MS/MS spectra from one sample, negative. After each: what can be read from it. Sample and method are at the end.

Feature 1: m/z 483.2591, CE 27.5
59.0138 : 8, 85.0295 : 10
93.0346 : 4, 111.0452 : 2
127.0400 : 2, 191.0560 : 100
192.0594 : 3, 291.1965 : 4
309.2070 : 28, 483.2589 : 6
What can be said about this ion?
C25H39O9-; most likely C25H40O9 as [M-H]-. No structure assigned.
Assigned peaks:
59.0138 C2H3O2-
85.0295 C4H5O2-
93.0346 C6H5O-
191.0560 C7H11O6-
309.2070 C18H29O4-
483.2589 C25H39O9- precursor

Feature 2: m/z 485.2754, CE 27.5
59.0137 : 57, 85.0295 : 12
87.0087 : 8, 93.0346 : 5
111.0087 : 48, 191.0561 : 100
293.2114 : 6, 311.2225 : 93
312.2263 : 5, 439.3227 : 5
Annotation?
C25H41O9-; most likely C25H42O9 as [M-H]-. No structure assigned.
Assigned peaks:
59.0137 C2H3O2-
85.0295 C4H5O2-
87.0087 C3H3O3-
93.0346 C6H5O-
111.0087 C5H3O3-
191.0561 C7H11O6-
311.2225 C18H31O4-

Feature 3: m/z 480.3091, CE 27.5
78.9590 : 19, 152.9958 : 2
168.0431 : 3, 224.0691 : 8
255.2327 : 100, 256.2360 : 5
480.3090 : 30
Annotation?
C23H47NO7P-; most likely C23H48NO7P as [M-H]-. No structure assigned. Class: Glycerophospholipids.
Assigned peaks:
78.9590 O3P-
224.0691 C7H15NO5P-
255.2327 C16H31O2-
480.3090 C23H47NO7P- precursor
Structure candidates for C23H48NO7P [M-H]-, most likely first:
CCCCCCCCCCCCCCCC(=O)OCC(O)COP(=O)(O)OCCN(C)C: 0.30
none of these: 0.70

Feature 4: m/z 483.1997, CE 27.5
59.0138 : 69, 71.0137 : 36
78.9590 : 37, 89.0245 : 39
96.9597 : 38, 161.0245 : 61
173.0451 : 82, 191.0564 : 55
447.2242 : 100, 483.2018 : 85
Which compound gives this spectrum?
Losses from the precursor: HCl to 447.2242. By mass alone: 89.0245 C3H5O3-, 71.0137 C3H3O2-, 59.0138 C2H3O2-. No formula scored well. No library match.

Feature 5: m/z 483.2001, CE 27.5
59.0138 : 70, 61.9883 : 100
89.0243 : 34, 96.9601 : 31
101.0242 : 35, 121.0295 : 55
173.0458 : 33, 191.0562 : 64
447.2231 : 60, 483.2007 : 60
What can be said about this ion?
Losses from the precursor: HCl to 447.2231. By mass alone: 173.0458 C7H9O5-, 101.0242 C4H5O3-, 89.0243 C3H5O3-, 59.0138 C2H3O2-. Ranked ion formulas (unconfirmed): C22H31N2O10- 0.08. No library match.

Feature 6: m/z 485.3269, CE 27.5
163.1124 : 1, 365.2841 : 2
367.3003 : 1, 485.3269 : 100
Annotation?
Composition C30H45O5-; not identified further.

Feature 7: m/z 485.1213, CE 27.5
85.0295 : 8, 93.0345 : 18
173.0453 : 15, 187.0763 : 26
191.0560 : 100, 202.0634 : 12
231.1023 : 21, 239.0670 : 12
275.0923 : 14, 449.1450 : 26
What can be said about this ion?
C22H26ClO10-; most likely C22H26O10 as [M+Cl]-. No structure assigned.
Assigned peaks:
85.0295 C4H5O2-
93.0345 C6H5O-
173.0453 C7H9O5-
187.0763 C12H11O2-
191.0560 C7H11O6-
202.0634 C12H10O3-•
231.1023 C14H15O3-
275.0923 C15H15O5-
449.1450 C22H25O10-

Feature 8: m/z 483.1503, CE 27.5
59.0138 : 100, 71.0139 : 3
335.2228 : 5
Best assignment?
Best ion formula, uncertain: C22H27O12-.
Assigned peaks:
59.0138 C2H3O2-

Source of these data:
Study organism: Coffea arabica
Instrument: Q Exactive
Dataset: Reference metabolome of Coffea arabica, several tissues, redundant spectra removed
